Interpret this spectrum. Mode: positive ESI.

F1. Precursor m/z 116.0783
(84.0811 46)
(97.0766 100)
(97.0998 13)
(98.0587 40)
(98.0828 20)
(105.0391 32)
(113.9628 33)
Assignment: Unknown. Observed at 0.6 min.
